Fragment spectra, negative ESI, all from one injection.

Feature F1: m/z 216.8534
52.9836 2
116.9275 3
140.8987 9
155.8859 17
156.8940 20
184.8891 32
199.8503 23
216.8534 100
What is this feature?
Likely inorganic or metal-containing ion. The spectrum may be mixed. It comes off at 23.3 min. Collision energy 21.5.

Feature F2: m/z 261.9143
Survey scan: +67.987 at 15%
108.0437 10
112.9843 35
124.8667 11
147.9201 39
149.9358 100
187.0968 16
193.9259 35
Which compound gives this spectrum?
Likely inorganic or metal-containing ion. It comes off at 23.3 min. Collision energy 21.5.

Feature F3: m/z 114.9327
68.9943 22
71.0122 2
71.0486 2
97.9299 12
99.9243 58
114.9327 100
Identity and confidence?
Likely inorganic or metal-containing ion. A better scan would help confirm this. It comes off at 23.3 min. Collision energy 21.5.

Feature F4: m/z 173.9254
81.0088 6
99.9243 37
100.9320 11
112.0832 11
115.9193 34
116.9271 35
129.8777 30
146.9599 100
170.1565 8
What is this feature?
Likely inorganic or metal-containing ion. It comes off at 23.3 min. Collision energy 21.5.

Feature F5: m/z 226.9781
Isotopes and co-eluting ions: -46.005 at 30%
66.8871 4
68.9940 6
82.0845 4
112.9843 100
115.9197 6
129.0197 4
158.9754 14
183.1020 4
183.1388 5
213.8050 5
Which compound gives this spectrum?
Likely inorganic or metal-containing ion. A better scan would help confirm this. It comes off at 23.3 min. Collision energy 21.5.

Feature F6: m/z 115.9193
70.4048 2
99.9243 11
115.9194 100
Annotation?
Likely inorganic or metal-containing ion. A better scan would help confirm this. It comes off at 23.3 min. Collision energy 21.5.

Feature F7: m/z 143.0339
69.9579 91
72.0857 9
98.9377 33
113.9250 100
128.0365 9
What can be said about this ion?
Likely inorganic or metal-containing ion. A better scan would help confirm this. The spectrum may be mixed. It comes off at 23.3 min. Collision energy 21.5.

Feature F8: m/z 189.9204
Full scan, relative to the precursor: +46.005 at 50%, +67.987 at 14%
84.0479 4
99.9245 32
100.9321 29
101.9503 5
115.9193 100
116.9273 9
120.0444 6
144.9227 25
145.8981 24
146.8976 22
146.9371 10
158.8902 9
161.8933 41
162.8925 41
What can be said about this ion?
Likely inorganic or metal-containing ion. It comes off at 23.3 min. Collision energy 21.5.

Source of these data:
Sample origin: Solanum lycopersicum
Mass spectrometer: Thermo Q Exactive Plus Orbitrap
Treatment: hypoxia (48 h waterlogging)
Strain: Moneymaker
Extract: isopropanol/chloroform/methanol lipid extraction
Material: roots
Method: C30 reversed phase, negative mode
Run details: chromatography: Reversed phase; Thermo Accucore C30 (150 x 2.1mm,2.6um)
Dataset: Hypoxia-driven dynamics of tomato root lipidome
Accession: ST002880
